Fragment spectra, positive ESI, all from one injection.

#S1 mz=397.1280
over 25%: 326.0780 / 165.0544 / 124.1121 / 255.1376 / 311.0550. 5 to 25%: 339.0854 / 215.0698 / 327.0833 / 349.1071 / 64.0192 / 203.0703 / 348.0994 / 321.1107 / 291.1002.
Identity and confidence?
By mass alone: 124.1121 C8H14N+. Elutes at 4.8 min.

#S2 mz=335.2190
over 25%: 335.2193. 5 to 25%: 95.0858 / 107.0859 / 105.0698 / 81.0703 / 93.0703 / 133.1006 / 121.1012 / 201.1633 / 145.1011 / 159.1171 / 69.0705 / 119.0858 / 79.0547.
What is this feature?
By mass alone: 119.0858 C9H11+, 107.0859 C8H11+, 105.0698 C8H9+, 95.0858 C7H11+, 93.0703 C7H9+, 81.0703 C6H9+, 79.0547 C6H7+, 69.0705 C5H9+. Elutes at 5.0 min.

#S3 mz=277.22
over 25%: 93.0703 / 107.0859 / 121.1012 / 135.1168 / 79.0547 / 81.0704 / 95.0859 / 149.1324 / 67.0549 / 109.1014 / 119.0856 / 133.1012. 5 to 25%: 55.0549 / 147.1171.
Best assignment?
By mass alone: 67.0549 C5H7+, 55.0549 C4H7+. Elutes at 5.0 min.

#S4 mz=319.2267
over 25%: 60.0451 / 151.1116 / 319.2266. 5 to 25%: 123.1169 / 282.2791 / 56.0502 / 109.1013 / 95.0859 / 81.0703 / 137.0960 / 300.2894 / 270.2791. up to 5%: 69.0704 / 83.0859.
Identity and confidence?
By mass alone: 151.1116 C10H15O+, 137.0960 C9H13O+, 109.1013 C8H13+, 95.0859 C7H11+, 81.0703 C6H9+, 60.0451 C2H6NO+, 56.0502 C3H6N+. Elutes at 5.1 min.

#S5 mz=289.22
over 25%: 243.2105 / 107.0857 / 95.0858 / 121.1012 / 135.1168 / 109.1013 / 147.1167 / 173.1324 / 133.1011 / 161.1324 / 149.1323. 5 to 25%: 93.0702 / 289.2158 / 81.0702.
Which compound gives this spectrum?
By mass alone: 81.0702 C6H9+. Elutes at 4.9 min.

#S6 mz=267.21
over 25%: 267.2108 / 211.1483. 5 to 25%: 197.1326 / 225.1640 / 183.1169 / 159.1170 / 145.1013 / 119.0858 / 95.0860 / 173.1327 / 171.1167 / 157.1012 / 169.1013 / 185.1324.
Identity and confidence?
By mass alone: 173.1327 C13H17+, 171.1167 C13H15+, 169.1013 C13H13+, 159.1170 C12H15+, 157.1012 C12H13+, 145.1013 C11H13+, 119.0858 C9H11+, 95.0860 C7H11+. Elutes at 5.0 min.

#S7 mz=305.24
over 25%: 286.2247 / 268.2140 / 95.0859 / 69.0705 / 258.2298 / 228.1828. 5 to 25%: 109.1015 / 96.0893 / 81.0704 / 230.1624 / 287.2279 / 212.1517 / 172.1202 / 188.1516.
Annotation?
By mass alone: 95.0859 C7H11+, 81.0704 C6H9+, 69.0705 C5H9+. Elutes at 4.7 min.

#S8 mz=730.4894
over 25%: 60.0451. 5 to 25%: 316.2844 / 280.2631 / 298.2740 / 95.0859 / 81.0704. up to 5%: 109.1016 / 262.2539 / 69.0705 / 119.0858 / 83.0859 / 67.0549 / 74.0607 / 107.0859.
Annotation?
By mass alone: 95.0859 C7H11+, 81.0704 C6H9+, 60.0451 C2H6NO+. Elutes at 4.9 min.

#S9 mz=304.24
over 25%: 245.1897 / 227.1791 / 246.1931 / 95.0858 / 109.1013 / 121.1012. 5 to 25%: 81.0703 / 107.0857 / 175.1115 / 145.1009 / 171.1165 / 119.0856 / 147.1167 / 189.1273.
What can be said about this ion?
By mass alone: 171.1165 C13H15+, 145.1009 C11H13+, 119.0856 C9H11+, 109.1013 C8H13+, 107.0857 C8H11+, 95.0858 C7H11+, 81.0703 C6H9+. Elutes at 5.0 min.

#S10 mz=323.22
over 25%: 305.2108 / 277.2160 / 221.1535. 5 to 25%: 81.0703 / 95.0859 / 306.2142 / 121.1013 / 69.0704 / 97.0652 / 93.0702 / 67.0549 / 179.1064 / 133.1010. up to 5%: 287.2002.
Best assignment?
By mass alone: 97.0652 C6H9O+, 95.0859 C7H11+, 93.0702 C7H9+, 81.0703 C6H9+, 69.0704 C5H9+, 67.0549 C5H7+. Elutes at 4.7 min.

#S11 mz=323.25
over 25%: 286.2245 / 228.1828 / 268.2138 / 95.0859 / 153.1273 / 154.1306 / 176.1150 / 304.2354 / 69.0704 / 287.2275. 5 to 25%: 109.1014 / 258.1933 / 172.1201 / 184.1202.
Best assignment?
By mass alone: 109.1014 C8H13+, 95.0859 C7H11+, 69.0704 C5H9+. Elutes at 4.6 min.

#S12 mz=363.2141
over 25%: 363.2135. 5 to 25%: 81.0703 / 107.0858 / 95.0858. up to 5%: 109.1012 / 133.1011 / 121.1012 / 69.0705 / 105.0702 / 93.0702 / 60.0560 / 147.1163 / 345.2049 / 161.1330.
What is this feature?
By mass alone: 161.1330 C12H17+, 109.1012 C8H13+, 107.0858 C8H11+, 105.0702 C8H9+, 95.0858 C7H11+, 93.0702 C7H9+, 81.0703 C6H9+, 69.0705 C5H9+. Elutes at 4.7 min.

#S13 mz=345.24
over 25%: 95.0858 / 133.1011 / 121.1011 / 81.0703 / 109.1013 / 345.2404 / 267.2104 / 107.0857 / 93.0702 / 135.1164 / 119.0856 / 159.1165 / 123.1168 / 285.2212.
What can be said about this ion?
By mass alone: 119.0856 C9H11+, 109.1013 C8H13+, 107.0857 C8H11+, 95.0858 C7H11+, 93.0702 C7H9+, 81.0703 C6H9+. Elutes at 5.0 min.

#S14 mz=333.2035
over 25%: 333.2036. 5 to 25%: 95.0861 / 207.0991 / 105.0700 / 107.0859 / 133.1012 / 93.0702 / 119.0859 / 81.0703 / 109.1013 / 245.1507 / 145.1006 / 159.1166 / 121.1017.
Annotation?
By mass alone: 119.0859 C9H11+, 109.1013 C8H13+, 107.0859 C8H11+, 105.0700 C8H9+, 95.0861 C7H11+, 93.0702 C7H9+, 81.0703 C6H9+. Elutes at 4.6 min.

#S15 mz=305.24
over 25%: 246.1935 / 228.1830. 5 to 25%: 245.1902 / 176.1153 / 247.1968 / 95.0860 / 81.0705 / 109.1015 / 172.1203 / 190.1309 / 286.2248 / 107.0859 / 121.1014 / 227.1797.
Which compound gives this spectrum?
By mass alone: 95.0860 C7H11+, 81.0705 C6H9+. Elutes at 5.0 min.

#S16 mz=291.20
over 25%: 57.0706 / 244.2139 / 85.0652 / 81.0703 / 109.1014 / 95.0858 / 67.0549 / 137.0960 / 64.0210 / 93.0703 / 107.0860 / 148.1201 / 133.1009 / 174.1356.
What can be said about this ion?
By mass alone: 85.0652 C5H9O+, 81.0703 C6H9+, 67.0549 C5H7+, 57.0706 C4H9+. Elutes at 4.8 min.

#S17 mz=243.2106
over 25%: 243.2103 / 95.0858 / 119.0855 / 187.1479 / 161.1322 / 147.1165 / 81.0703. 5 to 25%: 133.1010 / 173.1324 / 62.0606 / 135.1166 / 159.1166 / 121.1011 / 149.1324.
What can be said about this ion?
By mass alone: 173.1324 C13H17+, 161.1322 C12H17+, 159.1166 C12H15+, 149.1324 C11H17+, 119.0855 C9H11+, 95.0858 C7H11+, 81.0703 C6H9+. Elutes at 5.1 min.

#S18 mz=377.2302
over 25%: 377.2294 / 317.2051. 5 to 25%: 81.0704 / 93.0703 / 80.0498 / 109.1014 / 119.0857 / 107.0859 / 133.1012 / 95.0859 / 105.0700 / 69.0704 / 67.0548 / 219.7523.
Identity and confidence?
By mass alone: 119.0857 C9H11+, 109.1014 C8H13+, 107.0859 C8H11+, 105.0700 C8H9+, 95.0859 C7H11+, 93.0703 C7H9+, 81.0704 C6H9+, 80.0498 C5H6N+, 69.0704 C5H9+, 67.0548 C5H7+. Elutes at 5.1 min.

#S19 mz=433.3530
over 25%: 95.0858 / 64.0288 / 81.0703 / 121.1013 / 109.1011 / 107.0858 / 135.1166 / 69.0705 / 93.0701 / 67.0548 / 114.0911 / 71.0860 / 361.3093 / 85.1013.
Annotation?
By mass alone: 114.0911 C6H12NO+, 109.1011 C8H13+, 107.0858 C8H11+, 95.0858 C7H11+, 93.0701 C7H9+, 85.1013 C6H13+, 81.0703 C6H9+, 71.0860 C5H11+, 69.0705 C5H9+, 67.0548 C5H7+. Elutes at 4.9 min.

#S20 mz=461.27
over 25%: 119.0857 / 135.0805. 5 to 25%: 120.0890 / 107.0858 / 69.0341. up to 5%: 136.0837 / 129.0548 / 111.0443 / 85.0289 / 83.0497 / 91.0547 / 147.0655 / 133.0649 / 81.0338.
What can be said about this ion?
By mass alone: 135.0805 C9H11O+, 119.0857 C9H11+, 107.0858 C8H11+, 69.0341 C4H5O+. Elutes at 4.9 min.

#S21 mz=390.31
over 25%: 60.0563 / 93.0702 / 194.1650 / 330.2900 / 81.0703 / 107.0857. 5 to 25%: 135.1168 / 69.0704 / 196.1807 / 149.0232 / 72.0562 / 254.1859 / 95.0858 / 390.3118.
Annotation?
By mass alone: 107.0857 C8H11+, 95.0858 C7H11+, 93.0702 C7H9+, 81.0703 C6H9+, 69.0704 C5H9+. Elutes at 4.9 min.

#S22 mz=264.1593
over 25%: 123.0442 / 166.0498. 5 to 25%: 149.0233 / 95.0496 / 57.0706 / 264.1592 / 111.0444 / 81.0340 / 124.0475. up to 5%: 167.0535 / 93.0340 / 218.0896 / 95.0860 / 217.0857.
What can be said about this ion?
By mass alone: 123.0442 C7H7O2+, 111.0444 C6H7O2+, 95.0496 C6H7O+, 81.0340 C5H5O+. Elutes at 4.6 min.

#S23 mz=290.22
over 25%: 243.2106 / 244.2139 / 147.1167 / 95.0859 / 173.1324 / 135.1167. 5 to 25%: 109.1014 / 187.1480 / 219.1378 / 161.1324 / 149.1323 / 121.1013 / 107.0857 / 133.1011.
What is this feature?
The ion is C19H29O2+. The selected precursor is its M+1 isotope peak. Elutes at 4.8 min.

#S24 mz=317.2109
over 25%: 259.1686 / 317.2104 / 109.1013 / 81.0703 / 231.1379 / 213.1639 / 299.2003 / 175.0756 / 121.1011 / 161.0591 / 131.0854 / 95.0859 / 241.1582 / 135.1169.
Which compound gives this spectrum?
By mass alone: 131.0854 C10H11+, 109.1013 C8H13+, 95.0859 C7H11+, 81.0703 C6H9+. Elutes at 4.7 min.

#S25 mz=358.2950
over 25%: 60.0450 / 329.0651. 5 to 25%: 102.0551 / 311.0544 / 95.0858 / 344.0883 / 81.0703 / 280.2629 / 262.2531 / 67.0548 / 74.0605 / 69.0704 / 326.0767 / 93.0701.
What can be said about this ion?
By mass alone: 102.0551 C4H8NO2+, 95.0858 C7H11+, 93.0701 C7H9+, 81.0703 C6H9+, 74.0605 C3H8NO+, 69.0704 C5H9+, 67.0548 C5H7+, 60.0450 C2H6NO+. Elutes at 5.1 min.

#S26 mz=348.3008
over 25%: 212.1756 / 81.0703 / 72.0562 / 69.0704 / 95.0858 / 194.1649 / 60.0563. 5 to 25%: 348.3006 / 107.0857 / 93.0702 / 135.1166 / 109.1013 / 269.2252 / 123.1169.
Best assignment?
By mass alone: 109.1013 C8H13+, 107.0857 C8H11+, 95.0858 C7H11+, 93.0702 C7H9+, 81.0703 C6H9+, 69.0704 C5H9+. Elutes at 5.1 min.

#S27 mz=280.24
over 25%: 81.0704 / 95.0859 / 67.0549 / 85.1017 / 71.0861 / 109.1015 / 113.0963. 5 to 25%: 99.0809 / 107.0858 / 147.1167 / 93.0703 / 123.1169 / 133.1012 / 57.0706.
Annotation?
By mass alone: 113.0963 C7H13O+, 109.1015 C8H13+, 107.0858 C8H11+, 99.0809 C6H11O+, 95.0859 C7H11+, 93.0703 C7H9+, 85.1017 C6H13+, 81.0704 C6H9+, 71.0861 C5H11+, 67.0549 C5H7+. Elutes at 4.9 min.

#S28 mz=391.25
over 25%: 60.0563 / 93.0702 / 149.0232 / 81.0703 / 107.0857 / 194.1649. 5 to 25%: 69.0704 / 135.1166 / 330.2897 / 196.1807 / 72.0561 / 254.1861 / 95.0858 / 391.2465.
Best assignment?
By mass alone: 107.0857 C8H11+, 95.0858 C7H11+, 93.0702 C7H9+, 81.0703 C6H9+, 69.0704 C5H9+. Elutes at 5.0 min.

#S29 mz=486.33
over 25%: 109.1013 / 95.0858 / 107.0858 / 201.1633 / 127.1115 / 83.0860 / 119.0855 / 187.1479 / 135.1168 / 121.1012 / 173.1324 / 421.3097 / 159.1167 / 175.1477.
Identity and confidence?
The ion is C30H45O5+. The selected precursor is its M+1 isotope peak. Elutes at 5.1 min.

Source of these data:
Source: Euphorbiaceae
Mass spectrometer: Q-Exactive Plus
Preparation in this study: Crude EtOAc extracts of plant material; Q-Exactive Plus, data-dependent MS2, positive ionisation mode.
Extract: ethyl acetate
Method: Q-Exactive Plus, ddMS2, positive mode
Material: plant crude extract
Setting: New Caledonia
Study: New Caledonian Euphorbiaceae part1
Keywords: euphorbiaceae, new-caledonia
Accession: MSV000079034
